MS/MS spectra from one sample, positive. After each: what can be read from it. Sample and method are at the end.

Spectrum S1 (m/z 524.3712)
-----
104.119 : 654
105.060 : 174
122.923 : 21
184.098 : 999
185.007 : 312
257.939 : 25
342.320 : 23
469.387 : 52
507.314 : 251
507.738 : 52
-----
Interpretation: Composition C26H55NO7P+; not identified further. A better scan would help confirm this. Retention 23.0 min.

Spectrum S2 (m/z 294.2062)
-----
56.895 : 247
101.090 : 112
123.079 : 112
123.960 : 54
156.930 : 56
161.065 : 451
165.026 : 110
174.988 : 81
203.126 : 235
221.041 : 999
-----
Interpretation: Ion formula probably C17H28NO3+. Some main peaks are unassigned, so the spectrum may be mixed. Retention 23.0 min.

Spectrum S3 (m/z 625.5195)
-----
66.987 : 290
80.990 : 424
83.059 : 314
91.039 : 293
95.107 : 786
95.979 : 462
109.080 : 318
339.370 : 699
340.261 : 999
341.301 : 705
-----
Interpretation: Ion formula probably C41H69O4+. Some main peaks are unassigned, so the spectrum may be mixed. Retention 23.0 min.

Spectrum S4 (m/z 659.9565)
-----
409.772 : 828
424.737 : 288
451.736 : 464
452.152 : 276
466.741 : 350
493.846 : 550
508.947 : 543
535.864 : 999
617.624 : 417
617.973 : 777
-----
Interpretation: Likely inorganic or metal-containing ion. Confidence 0.65. Retention 23.0 min.

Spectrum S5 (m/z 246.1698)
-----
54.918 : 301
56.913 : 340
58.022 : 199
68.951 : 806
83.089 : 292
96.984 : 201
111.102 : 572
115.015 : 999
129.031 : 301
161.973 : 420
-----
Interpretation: Ion formula probably C12H24NO4+. Some main peaks are unassigned, so the spectrum may be mixed. Retention 23.0 min.

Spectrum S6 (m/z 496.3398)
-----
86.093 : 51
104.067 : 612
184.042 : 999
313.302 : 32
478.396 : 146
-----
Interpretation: Ion formula probably C24H51NO7P+. A better scan would help confirm this. Retention 23.0 min.

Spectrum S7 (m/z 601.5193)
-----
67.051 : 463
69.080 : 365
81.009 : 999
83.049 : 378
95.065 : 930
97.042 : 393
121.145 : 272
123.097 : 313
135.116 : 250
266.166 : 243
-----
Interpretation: Ion formula probably C39H69O4+. Some main peaks are unassigned, so the spectrum may be mixed. Retention 23.0 min.

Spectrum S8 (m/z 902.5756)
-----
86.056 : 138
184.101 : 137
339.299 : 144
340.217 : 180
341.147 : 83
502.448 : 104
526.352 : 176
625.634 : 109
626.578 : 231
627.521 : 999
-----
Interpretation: Ion formula probably C47H85NO13P+. This ion alone may not settle the call. Confidence 0.89. Retention 23.0 min.
Peak assignments: 627.521 C40H69NO4+•

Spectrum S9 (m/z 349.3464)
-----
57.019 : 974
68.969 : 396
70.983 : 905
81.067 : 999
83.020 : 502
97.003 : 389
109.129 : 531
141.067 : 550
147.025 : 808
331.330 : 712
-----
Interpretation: Composition C24H45O+; not identified further. A better scan would help confirm this. Some main peaks are unassigned, so the spectrum may be mixed. Retention 23.0 min.

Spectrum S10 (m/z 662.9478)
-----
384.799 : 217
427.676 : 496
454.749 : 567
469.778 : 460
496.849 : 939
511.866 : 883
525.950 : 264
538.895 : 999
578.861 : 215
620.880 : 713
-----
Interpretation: Likely inorganic or metal-containing ion. Confidence 0.65. Retention 23.0 min.

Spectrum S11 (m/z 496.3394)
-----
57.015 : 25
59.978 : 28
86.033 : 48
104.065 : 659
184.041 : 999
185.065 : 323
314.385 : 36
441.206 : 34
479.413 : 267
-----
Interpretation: Ion formula probably C24H51NO7P+. A better scan would help confirm this. Retention 23.0 min.

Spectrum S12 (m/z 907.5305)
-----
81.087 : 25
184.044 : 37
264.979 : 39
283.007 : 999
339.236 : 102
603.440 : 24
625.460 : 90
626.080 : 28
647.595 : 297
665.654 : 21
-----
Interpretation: Ion C47H81NaO13P+, likely [M+Na]+ of C47H81O13P; structure open. Class: Glycerophospholipids. A better scan would help confirm this. Confidence 0.87. Retention 23.0 min.
Peak assignments: 283.007 C11H7O9+ | 339.236 C16H35O7+ | 647.595 C42H79O4+

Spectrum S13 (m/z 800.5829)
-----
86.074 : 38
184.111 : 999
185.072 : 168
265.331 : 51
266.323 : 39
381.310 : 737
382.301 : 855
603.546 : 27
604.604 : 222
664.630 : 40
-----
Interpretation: Ion formula probably C44H83NO9P+. This ion alone may not settle the call. Retention 23.0 min.

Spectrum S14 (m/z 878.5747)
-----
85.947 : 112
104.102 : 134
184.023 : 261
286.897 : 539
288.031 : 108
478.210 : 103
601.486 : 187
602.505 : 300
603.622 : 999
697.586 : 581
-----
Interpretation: Composition C45H85NO13P+; not identified further. A better scan would help confirm this. Some main peaks are unassigned, so the spectrum may be mixed. Retention 23.0 min.

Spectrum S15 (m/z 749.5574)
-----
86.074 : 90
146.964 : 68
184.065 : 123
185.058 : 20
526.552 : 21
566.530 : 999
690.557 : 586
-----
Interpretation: Ion formula probably C41H79N2NaO6P+. A better scan would help confirm this. Confidence 0.51. Retention 23.1 min.
Peak assignments: 566.530 C39H68NO+

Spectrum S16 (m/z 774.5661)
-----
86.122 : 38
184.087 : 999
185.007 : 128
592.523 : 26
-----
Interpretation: Ion formula probably C42H81NO9P+. A better scan would help confirm this. Confidence 0.58. Retention 23.1 min.
Peak assignments: 184.087 C13H12O+• | 185.007 C7H5O6+

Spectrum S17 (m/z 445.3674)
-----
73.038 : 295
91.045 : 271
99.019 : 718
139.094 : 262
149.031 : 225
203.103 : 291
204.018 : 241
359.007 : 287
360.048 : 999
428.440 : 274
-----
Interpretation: Likely siloxane background ion. A better scan would help confirm this. Confidence 0.93. Retention 23.1 min.

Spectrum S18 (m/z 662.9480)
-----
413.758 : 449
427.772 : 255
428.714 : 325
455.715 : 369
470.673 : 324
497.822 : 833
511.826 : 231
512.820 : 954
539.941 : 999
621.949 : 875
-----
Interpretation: Likely inorganic or metal-containing ion. Confidence 0.65. Retention 23.1 min.

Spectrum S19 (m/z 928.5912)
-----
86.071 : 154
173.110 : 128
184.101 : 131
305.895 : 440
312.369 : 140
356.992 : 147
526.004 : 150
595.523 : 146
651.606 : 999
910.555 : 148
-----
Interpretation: Ion formula probably C49H87NO13P+. Confidence 0.57. Retention 23.1 min.
Peak assignments: 651.606 C45H79O2+ | 910.555 C49H83O13P+•

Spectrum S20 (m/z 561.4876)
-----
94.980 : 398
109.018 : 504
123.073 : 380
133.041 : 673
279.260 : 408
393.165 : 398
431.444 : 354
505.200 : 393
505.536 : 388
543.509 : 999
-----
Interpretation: Ion formula probably C36H65O4+. Retention 23.1 min.

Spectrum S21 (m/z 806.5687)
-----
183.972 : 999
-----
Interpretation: Ion formula probably C46H81NO8P+. Some main peaks are unassigned, so the spectrum may be mixed. Retention 23.1 min.

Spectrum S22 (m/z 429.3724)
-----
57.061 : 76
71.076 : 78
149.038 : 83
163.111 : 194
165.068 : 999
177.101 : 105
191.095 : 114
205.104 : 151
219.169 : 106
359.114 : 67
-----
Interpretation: Composition C29H49O2+; not identified further. A better scan would help confirm this. Some main peaks are unassigned, so the spectrum may be mixed. Retention 23.1 min.

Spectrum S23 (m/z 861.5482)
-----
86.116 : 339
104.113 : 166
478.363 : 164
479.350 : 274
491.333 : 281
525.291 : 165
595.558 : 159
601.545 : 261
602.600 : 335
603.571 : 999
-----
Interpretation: Ion C45H82O13P+, likely [M+H]+ of C45H81O13P; structure open. Class: Glycerophospholipids. A better scan would help confirm this. Confidence 0.91. Retention 23.1 min.
Peak assignments: 478.363 C29H50O5+• | 479.350 C25H52O6P+ | 603.571 C40H75O3+

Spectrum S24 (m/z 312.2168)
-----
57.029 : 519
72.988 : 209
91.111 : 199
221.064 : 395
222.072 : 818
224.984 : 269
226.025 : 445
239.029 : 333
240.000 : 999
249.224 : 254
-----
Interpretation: Ion formula probably C17H30NO4+. Some main peaks are unassigned, so the spectrum may be mixed. Retention 23.1 min.

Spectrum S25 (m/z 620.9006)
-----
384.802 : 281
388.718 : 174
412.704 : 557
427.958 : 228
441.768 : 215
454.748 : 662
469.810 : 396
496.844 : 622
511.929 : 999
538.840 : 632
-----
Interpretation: Likely inorganic or metal-containing ion. Confidence 0.65. Retention 23.1 min.

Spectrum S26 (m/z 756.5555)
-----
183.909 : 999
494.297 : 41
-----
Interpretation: Ion formula probably C42H79NO8P+. A better scan would help confirm this. Some main peaks are unassigned, so the spectrum may be mixed. Retention 23.1 min.

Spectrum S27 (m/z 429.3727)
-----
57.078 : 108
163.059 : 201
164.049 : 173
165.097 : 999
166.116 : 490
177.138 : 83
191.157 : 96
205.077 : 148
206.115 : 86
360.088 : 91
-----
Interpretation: Composition C29H49O2+; not identified further. A better scan would help confirm this. Some main peaks are unassigned, so the spectrum may be mixed. Retention 23.1 min.

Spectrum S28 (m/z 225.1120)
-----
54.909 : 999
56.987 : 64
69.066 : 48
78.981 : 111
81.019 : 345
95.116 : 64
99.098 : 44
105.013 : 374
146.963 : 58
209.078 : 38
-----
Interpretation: Composition C12H17O4+; not identified further. A better scan would help confirm this. Retention 23.1 min.

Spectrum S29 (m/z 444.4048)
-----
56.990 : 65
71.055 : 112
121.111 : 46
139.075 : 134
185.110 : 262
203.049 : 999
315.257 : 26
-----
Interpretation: Composition C26H54NO4+; not identified further. A better scan would help confirm this. Retention 23.1 min.

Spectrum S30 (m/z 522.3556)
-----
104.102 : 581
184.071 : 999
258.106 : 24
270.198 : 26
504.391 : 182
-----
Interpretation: Composition C26H53NO7P+; not identified further. Retention 23.1 min.

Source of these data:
Organism: Homo sapiens
Acquired on: Orbitrap Eclipse
Study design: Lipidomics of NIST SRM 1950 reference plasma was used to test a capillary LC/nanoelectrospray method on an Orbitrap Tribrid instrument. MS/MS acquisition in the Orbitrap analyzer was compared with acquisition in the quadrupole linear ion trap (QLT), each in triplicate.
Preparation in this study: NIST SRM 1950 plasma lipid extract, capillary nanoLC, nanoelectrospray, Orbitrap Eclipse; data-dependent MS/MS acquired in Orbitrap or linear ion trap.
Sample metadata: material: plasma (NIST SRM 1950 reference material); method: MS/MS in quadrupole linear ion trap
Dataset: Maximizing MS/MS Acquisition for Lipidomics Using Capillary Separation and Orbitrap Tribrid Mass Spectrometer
Tags: lipidomics, nanoLC, tribrid instrument
Accession: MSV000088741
